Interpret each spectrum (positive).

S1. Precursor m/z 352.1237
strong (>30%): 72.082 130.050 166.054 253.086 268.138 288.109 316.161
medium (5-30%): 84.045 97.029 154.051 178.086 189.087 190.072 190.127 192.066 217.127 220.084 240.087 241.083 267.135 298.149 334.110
Likely formula C13H21NO10 ([M+H]+, ion C13H22NO10+). Eluted at 185 s.

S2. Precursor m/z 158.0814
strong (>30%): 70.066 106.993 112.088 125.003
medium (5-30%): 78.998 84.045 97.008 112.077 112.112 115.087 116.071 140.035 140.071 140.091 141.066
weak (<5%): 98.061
Ion formula probably C7H12NO3+. This scan alone may not settle the call. Eluted at 185 s.

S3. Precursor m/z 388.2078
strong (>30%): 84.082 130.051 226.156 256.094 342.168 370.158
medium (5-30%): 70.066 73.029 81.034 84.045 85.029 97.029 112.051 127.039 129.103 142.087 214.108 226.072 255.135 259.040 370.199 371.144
Likely formula C17H29N3O7 ([M+H]+, ion C17H30N3O7+). Eluted at 184 s.
Peak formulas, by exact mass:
- 370.199 C17H28N3O6+ loss of H2O
- 342.168 C15H24N3O6+ loss of C2H6O
- 256.094 C10H14N3O5+ loss of C7H16O2
- 255.135 C12H19N2O4+ loss of C5H11NO3
- 226.156 C11H20N3O2+ loss of C6H10O5
- 226.072 C10H12NO5+ loss of C7H18N2O2
- 214.108 C10H16NO4+ loss of C7H14N2O3
- 142.087 C7H12NO2+
- 130.051 C5H8NO3+
- 129.103 C6H13N2O+
- 127.039 C6H7O3+
- 112.051 C4H6N3O+
- 97.029 C5H5O2+
- 85.029 C4H5O2+
- 84.082 C5H10N+
- 84.045 C4H6NO+
- 81.034 C5H5O+
- 73.029 C3H5O2+
- 70.066 C4H8N+

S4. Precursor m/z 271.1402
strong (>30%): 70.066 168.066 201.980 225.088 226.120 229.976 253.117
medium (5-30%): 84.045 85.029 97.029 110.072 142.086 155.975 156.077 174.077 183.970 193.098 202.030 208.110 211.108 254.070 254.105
Mass differences fit CH3NO to 226.120. Low-mass fragments fit 174.077 C7H12NO4+, 168.066 C8H10NO3+, 156.077 C6H10N3O2+, 142.086 C7H12NO2+, 110.072 C5H8N3+, 84.045 C4H6NO+, 70.066 C4H8N+. Often a marker: 84.045 (glutamate or glutamine fragment), 70.066 (proline immonium); isomers are possible. Eluted at 184 s.

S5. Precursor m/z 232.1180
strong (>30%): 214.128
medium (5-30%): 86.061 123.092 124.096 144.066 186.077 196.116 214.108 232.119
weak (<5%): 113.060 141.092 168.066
Likely formula C10H17NO5 ([M+H]+, ion C10H18NO5+). Much of the strong signal is not assigned to this ion. Eluted at 184 s.

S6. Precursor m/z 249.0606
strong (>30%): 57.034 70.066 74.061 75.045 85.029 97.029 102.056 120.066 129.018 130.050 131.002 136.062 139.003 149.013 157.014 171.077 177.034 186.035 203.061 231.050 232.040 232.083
Mass differences fit H2O to 231.050. Low-mass fragments fit 157.014 C6H5O5+, 130.050 C5H8NO3+, 102.056 C4H8NO2+, 97.029 C5H5O2+, 85.029 C4H5O2+, 75.045 C3H7O2+, 74.061 C3H8NO+, 70.066 C4H8N+. Often a marker: 70.066 (proline immonium); isomers are possible. Eluted at 183 s.

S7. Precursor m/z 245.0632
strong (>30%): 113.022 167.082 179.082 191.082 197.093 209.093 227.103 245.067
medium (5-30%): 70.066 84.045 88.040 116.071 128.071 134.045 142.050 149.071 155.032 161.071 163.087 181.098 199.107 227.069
Mass differences fit C5H8O4 to 113.022. Low-mass fragments fit 142.050 C6H8NO3+. Eluted at 184 s.

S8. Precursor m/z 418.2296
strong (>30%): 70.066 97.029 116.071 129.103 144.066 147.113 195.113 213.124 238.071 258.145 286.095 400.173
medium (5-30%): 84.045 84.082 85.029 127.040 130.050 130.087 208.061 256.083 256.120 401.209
Ion formula probably C17H32N5O7+. Eluted at 184 s.
Peak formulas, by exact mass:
- 286.095 C12H16NO7+ loss of C5H16N4
- 258.145 C11H20N3O4+ loss of C6H12N2O3
- 256.083 C11H14NO6+ loss of C6H18N4O
- 213.124 C10H17N2O3+
- 208.061 C10H10NO4+
- 195.113 C10H15N2O2+
- 147.113 C6H15N2O2+
- 144.066 C6H10NO3+
- 130.087 C6H12NO2+
- 130.050 C5H8NO3+
- 129.103 C6H13N2O+
- 127.040 C6H7O3+
- 116.071 C5H10NO2+
- 97.029 C5H5O2+
- 85.029 C4H5O2+
- 84.082 C5H10N+
- 84.045 C4H6NO+
- 70.066 C4H8N+

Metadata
Source given for the study: cereal vinegar sediment (food)
MS platform: Q Exactive HF-X
Material: cereal vinegar sediment
Extract: 80% methanol
Method: positive mode, HSS T3, Q Exactive HF-X
Dataset: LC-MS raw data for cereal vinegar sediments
